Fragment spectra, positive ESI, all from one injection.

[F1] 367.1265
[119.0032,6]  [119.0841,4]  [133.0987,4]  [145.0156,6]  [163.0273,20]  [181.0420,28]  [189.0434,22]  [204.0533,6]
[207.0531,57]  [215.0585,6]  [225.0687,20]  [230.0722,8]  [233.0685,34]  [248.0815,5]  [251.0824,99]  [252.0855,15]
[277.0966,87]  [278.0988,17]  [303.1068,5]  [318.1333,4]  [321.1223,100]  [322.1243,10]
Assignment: Losses from the precursor: CH2O2 to 321.1223. Formula candidates: C18H18F3N2O3+ 0.54. Top candidate: [M+H]+ of C18H17F3N2O3. Assuming C18H18F3N2O3+: fragments: 321.1223 C17H16F3N2O+, 277.0966 C14H14FN2O3+, 233.0685 C15H9N2O+, 225.0687 C15H10FO+, 181.0420 C5H7F2N2O3+, 119.0841 C9H11+. Retention time: 2.0 min.

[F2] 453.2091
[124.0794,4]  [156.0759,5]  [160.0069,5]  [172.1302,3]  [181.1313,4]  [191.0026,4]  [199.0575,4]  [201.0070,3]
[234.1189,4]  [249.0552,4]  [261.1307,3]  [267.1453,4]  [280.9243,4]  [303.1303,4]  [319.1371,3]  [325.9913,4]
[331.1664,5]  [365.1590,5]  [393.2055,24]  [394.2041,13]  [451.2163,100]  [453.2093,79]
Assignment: The ion is C18H38KO10+. Another ion of the same compound would help confirm this. Some main peaks are unassigned, so the spectrum may be mixed. Retention time: 2.9 min.

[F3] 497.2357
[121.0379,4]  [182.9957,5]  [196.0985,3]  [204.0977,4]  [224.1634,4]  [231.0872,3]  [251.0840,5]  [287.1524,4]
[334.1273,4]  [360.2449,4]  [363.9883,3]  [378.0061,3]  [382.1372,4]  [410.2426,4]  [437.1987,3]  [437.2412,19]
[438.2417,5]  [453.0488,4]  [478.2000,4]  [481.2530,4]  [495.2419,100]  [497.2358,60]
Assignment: The ion is C20H42KO11+. Another ion of the same compound would help confirm this. Some main peaks are unassigned, so the spectrum may be mixed. Retention time: 3.0 min.

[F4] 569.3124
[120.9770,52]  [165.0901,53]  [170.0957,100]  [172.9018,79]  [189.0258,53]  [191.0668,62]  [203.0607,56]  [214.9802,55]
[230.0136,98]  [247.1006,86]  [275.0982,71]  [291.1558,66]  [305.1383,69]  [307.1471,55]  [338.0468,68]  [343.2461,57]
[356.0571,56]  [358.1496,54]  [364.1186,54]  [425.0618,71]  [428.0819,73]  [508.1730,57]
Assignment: Tentative composition C24H50NaO13+. Another ion of the same compound would help confirm this. Retention time: 3.2 min.

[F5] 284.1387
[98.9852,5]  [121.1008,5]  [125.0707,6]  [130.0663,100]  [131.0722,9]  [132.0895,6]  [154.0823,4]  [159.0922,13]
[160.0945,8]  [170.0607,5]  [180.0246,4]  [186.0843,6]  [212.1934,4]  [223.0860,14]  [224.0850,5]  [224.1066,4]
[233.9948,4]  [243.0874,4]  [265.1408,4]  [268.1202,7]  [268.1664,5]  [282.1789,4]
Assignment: The ion is C16H18N3O2+. Retention time: 3.2 min.

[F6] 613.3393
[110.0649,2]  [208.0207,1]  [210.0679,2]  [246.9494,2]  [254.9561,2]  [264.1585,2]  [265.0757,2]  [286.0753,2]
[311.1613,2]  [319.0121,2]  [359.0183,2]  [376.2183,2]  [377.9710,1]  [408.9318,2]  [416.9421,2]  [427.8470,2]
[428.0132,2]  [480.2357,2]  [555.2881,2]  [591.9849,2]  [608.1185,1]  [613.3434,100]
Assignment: Tentative composition C26H54NaO14+. Another ion of the same compound would help confirm this. Retention time: 3.3 min.

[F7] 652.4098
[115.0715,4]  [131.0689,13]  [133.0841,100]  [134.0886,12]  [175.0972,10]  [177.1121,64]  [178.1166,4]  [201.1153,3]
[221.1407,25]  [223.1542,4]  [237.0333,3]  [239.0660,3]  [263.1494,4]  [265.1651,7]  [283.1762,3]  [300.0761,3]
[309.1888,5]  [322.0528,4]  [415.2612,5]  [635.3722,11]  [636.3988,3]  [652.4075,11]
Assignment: The ion is C28H62NO15+. Retention time: 3.3 min.

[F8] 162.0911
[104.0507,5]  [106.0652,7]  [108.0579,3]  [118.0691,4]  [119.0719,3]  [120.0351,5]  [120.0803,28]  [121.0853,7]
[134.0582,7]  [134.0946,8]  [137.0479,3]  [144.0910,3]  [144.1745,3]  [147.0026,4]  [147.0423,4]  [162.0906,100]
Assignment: Ion C10H12NO+, likely [M+H]+ of C10H11NO; structure open. Retention time: 3.5 min.

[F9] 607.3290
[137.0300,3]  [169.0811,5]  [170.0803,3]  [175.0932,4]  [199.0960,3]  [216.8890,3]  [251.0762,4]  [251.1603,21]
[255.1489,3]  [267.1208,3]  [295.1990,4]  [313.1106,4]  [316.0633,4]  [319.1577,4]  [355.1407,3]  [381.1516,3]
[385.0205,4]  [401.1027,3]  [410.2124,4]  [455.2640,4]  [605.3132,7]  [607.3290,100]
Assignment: The ion is C27H52NaO13+. Another ion of the same compound would help confirm this. Retention time: 4.1 min.

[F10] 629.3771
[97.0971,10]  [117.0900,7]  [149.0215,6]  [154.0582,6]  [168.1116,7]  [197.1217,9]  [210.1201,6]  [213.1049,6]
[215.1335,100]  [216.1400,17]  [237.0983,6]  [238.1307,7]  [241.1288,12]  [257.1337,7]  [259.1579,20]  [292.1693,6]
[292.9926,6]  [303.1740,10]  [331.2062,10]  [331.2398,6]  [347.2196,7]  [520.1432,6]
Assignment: The ion is C29H57O14+. This scan alone may not settle the call. Some main peaks are unassigned, so the spectrum may be mixed. Retention time: 4.2 min.

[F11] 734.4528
[125.0811,5]  [129.0348,6]  [213.1572,5]  [215.1272,100] [C11H19O4+]  [216.1257,13]  [223.1674,5] [C14H23O2+]  [229.1400,5]  [242.1464,4]
[249.0788,4]  [259.1569,14]  [264.0710,7] [C9H14NO8+]  [269.1726,5] [C15H25O4+]  [301.1716,5]  [347.2092,5]  [357.0905,4]  [371.2284,5] [C16H35O9+]
[373.9496,5]  [444.0429,6]  [479.2748,5]  [559.1809,5]  [580.9648,5]  [631.3665,6] [C32H55O12+]
Assignment: Ion C33H68NO16+, likely [M+NH4]+ of C33H64O16; structure open. This scan alone may not settle the call. Retention time: 4.2 min.

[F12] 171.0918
[96.0801,2]  [100.0593,3]  [102.0466,3]  [103.0537,20] [C8H7+ (C3H4N2 lost)]  [104.0499,15] [C7H6N+ (C4H5N lost)]  [111.0537,2]  [115.0521,8]  [116.0510,10]
[117.0502,2]  [117.0728,6]  [118.0744,2]  [122.9412,2]  [128.0653,3]  [130.0607,6]  [134.0611,3]  [143.0813,4]
[144.0808,16] [C10H10N+ (HCN lost)]  [145.0683,2]  [145.1080,3]  [156.0669,6]  [169.0808,6]  [171.0911,100] [precursor]
Assignment: Ion C11H11N2+, likely [M+H]+ of C11H10N2; structure open. This scan alone may not settle the call. Retention time: 4.3 min.

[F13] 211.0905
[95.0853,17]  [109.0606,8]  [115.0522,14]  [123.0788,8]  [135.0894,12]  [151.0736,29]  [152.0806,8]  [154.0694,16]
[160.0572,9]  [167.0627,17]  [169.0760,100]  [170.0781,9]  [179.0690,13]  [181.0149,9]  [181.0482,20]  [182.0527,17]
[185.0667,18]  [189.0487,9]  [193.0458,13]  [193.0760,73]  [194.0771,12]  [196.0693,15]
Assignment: Low-mass fragments fit 95.0853 C7H11+. Retention time: 4.4 min.

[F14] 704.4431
[104.0485,4]  [133.0827,6]  [134.0867,5]  [169.0826,4]  [183.0647,4] [C9H11O4+]  [215.1800,4]  [229.1450,100]  [230.1425,11]
[253.1006,4]  [255.1576,6] [C14H23O4+]  [273.1657,17]  [299.1874,7]  [317.1917,11] [C23H25O+]  [322.2437,4]  [335.2216,4] [C20H31O4+]  [344.2194,4]
[345.1902,4]  [361.2173,5] [C25H29O2+]  [449.2720,4]  [477.7847,4]  [508.1463,4]  [644.0110,27]
Assignment: The ion is C32H66NO15+. This scan alone may not settle the call. Retention time: 4.4 min.

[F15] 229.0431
[100.1117,5]  [107.0589,4]  [108.0600,5]  [116.0480,21] [C8H6N+]  [129.9916,9]  [131.0646,5]  [131.9967,5]  [144.0433,100] [C9H6NO+ (C3H3NS lost)]
[145.0458,15]  [146.0802,5]  [156.0768,5]  [157.0740,5]  [157.1004,6]  [167.0671,6]  [174.0389,6]  [184.0696,4]
[185.0773,6]  [186.9225,4]  [188.9360,4]  [212.0721,6]  [213.0937,5]  [225.9406,5]
Assignment: Tentative composition C12H9N2OS+. Retention time: 4.6 min.
Candidates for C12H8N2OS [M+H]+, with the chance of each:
  Indothiazinone, O=C(c1nccs1)c1c[nH]c2ccccc12, p=0.38
  other, p=0.62

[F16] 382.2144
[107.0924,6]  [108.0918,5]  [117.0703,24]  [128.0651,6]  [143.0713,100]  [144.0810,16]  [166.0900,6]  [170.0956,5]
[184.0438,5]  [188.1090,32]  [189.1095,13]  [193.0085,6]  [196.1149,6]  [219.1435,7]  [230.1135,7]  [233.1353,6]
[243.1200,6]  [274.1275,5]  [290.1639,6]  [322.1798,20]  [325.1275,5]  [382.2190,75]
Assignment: Low-mass fragments fit 144.0810 C10H10N+, 117.0703 C9H9+. Retention time: 4.7 min.

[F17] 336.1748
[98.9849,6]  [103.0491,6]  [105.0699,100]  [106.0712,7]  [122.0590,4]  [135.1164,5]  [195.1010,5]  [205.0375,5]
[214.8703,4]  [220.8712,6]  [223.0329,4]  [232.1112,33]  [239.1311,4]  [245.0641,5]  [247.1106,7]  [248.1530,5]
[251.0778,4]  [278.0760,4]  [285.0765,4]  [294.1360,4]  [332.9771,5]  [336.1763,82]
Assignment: Low-mass fragments fit 105.0699 C8H9+, 103.0491 C3H7N2O2+. Retention time: 4.9 min.

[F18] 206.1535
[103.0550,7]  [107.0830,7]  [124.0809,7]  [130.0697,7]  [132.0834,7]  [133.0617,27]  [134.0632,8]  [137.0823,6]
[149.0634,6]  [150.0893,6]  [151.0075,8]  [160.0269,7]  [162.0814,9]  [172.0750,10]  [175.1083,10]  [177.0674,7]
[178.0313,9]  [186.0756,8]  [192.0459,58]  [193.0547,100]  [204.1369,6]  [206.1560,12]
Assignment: Tentative composition C13H20NO+. Some main peaks are unassigned, so the spectrum may be mixed. Retention time: 4.9 min.

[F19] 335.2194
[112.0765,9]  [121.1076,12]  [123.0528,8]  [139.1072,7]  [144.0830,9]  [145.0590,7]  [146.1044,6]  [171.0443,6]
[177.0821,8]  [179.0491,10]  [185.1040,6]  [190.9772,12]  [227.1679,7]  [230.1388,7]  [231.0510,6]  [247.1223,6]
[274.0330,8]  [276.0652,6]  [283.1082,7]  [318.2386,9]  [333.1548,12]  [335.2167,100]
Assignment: Tentative composition C18H32NaO4+. Another ion of the same compound would help confirm this. Retention time: 5.1 min.

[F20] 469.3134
[109.1038,5]  [126.0919,4]  [133.0668,3]  [138.0569,3]  [138.0883,3]  [144.0682,3]  [160.1029,3]  [171.1373,99] [C10H19O2+]
[172.1388,5]  [173.1011,3]  [187.1538,4]  [191.0181,3]  [204.0551,3]  [205.0906,4]  [260.1373,3]  [279.1587,3]
[283.0887,3]  [285.1143,3]  [333.9503,4]  [338.2288,3]  [433.2700,4]  [469.3149,100] [precursor]
Assignment: [M+Na]+ of C24H46O7; best candidate, uncertain: Tetraethylene glycol di(2-ethylhexanoate), CCCCC(CC)C(=O)OCCOCCOCCOCCOC(=O)C(CC)CCCC. Retention time: 5.1 min.
Candidates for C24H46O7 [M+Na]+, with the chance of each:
  Tetraethylene glycol di(2-ethylhexanoate), CCCCC(CC)C(=O)OCCOCCOCCOCCOC(=O)C(CC)CCCC, p=0.52
  2-[2-[2-(2-octanoyloxyethoxy)ethoxy]ethoxy]ethyl octanoate, CCCCCCCC(=O)OCCOCCOCCOCCOC(=O)CCCCCCC, p=0.04
  other, p=0.44

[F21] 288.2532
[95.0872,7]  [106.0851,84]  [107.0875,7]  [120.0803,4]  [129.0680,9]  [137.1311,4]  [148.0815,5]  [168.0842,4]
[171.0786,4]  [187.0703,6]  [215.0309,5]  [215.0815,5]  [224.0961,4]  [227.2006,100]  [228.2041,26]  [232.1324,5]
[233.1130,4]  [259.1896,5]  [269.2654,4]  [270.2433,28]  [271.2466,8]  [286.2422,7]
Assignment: Losses from the precursor: H2O to 270.2433. Formula candidates: C16H34NO3+ 0.84. Top candidate: [M+H]+ of C16H33NO3. Assuming C16H34NO3+: peaks explained: 270.2433 C16H32NO2+, 227.2006 C14H27O2+, 106.0851 C4H12NO2+. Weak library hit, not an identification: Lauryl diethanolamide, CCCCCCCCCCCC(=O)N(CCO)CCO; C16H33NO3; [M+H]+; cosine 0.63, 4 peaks. Retention time: 5.4 min.

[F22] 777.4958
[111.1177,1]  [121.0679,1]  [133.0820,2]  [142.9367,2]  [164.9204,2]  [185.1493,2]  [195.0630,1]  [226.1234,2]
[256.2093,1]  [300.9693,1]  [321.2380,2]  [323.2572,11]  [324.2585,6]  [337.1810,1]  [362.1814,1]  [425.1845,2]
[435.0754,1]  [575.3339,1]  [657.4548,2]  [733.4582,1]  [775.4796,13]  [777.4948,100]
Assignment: Low-mass fragments fit 111.1177 C8H15+. Retention time: 5.5 min.

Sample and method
Sample origin: Actinomycetes
Dataset: T ISH SEVEN STRAIN MODELLING
Accession: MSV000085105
